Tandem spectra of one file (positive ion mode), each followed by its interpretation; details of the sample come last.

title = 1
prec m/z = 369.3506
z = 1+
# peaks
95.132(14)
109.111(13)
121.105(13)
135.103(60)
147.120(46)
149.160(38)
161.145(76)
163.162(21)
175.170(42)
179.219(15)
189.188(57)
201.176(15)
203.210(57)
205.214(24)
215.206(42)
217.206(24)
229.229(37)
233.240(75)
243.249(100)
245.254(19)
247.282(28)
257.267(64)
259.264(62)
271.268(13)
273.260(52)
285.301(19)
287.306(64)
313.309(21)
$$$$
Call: Best ion formula, uncertain: C27H45+. This scan alone may not settle the call. Much of the strong signal is not assigned to this ion. It comes off at 28.4 min.

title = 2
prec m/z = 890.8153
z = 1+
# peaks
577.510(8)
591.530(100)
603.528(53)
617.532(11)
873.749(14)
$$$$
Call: Composition C56H108NO6+; not identified further. It comes off at 28.3 min.

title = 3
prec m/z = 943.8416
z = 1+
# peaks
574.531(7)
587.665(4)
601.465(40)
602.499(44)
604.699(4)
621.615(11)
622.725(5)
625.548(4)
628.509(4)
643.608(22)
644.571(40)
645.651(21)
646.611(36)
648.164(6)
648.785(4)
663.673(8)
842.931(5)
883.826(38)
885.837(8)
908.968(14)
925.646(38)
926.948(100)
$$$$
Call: Composition C59H111N2O6+; not identified further. This ion alone may not settle the call. It comes off at 28.3 min.

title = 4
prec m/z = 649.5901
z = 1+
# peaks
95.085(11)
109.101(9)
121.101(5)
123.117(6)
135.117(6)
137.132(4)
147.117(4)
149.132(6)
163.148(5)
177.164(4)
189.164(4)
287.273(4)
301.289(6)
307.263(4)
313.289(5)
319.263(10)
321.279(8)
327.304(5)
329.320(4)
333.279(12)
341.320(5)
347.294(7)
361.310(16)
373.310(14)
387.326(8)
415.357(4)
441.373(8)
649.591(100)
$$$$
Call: Best ion formula, uncertain: C45H77O2+. It comes off at 28.5 min.

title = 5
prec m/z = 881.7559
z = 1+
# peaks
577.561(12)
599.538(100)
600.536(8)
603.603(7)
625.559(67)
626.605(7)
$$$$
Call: Ion C55H102NaO6+, likely [M+Na]+ of C55H102O6; structure open. This scan alone may not settle the call. It comes off at 28.1 min.

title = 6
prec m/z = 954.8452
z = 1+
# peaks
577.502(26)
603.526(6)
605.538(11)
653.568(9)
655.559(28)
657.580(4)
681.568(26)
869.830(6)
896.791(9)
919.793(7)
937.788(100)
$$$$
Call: Best ion formula, uncertain: C61H112NO6+. Much of the strong signal is not assigned to this ion. It comes off at 28.3 min.

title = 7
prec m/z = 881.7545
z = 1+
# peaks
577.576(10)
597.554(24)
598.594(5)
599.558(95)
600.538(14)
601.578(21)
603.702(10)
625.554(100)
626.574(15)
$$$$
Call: Ion C55H102NaO6+, likely [M+Na]+ of C55H102O6; structure open. Class: Glycerolipids. This scan alone may not settle the call. It comes off at 28.3 min.

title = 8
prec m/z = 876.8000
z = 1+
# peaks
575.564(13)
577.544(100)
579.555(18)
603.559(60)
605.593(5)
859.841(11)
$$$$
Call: Best ion formula, uncertain: C55H106NO6+. It comes off at 28.4 min.

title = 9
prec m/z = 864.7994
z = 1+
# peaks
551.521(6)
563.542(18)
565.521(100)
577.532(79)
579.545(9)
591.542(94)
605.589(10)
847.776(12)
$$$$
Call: Composition C54H106NO6+; not identified further. It comes off at 28.4 min.

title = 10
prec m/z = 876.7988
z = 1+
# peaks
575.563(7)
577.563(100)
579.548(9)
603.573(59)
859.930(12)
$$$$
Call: Composition C55H106NO6+; not identified further. This scan alone may not settle the call. It comes off at 28.2 min.

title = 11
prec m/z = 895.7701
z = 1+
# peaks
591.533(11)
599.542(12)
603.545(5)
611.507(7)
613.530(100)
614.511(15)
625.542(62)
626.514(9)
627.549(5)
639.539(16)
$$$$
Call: Composition C56H104NaO6+; not identified further. This scan alone may not settle the call. It comes off at 28.4 min.

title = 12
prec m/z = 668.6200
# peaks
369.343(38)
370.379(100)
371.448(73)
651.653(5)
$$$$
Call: Best ion formula, uncertain: C41H82NO5+. This scan alone may not settle the call. It comes off at 28.5 min.

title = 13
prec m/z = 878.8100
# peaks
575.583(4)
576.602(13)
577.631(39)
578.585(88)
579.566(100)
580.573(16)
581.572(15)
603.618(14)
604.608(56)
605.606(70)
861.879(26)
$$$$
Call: Best ion formula, uncertain: C55H106NO6+. The selected precursor is its M+2 isotope peak. It comes off at 28.3 min.

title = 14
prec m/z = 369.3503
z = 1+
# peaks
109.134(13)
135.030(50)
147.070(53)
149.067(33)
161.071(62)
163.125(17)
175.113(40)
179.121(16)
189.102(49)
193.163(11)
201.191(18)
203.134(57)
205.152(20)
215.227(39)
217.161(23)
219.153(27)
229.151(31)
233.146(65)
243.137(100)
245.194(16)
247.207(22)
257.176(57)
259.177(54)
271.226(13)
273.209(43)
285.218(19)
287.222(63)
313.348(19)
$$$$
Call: Composition C27H45+; not identified further. This scan alone may not settle the call. Much of the strong signal is not assigned to this ion. It comes off at 28.5 min.

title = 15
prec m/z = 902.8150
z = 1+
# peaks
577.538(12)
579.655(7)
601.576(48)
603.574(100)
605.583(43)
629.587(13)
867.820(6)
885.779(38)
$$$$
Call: Composition C57H108NO6+; not identified further. This scan alone may not settle the call. It comes off at 28.4 min.

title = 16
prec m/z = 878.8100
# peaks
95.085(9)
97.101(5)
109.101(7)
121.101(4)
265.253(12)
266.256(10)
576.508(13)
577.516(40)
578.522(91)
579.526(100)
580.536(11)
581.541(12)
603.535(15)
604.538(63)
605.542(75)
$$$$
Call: Best ion formula, uncertain: C55H106NO6+. The selected precursor is its M+2 isotope peak. It comes off at 28.3 min.

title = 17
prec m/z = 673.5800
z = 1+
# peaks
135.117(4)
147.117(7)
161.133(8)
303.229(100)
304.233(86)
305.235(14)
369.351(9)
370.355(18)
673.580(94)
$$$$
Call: Likely the lipid CE 18:2 (C45H76O2, [M+Na]+). The selected precursor is its M+2 isotope peak. It comes off at 28.5 min.

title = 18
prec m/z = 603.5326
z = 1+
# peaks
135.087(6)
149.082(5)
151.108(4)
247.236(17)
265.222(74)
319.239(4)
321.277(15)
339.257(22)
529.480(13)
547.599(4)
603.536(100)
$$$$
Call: Best ion formula, uncertain: C39H71O4+. This scan alone may not settle the call. It comes off at 28.2 min.

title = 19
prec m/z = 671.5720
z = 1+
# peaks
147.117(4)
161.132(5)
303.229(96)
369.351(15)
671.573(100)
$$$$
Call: A weak lead: CE 18:2, C45H76O2, [M+Na]+. It comes off at 28.4 min.

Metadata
Sample origin: Homo sapiens
Mass spectrometer: LTQ Velos ETD
Sample: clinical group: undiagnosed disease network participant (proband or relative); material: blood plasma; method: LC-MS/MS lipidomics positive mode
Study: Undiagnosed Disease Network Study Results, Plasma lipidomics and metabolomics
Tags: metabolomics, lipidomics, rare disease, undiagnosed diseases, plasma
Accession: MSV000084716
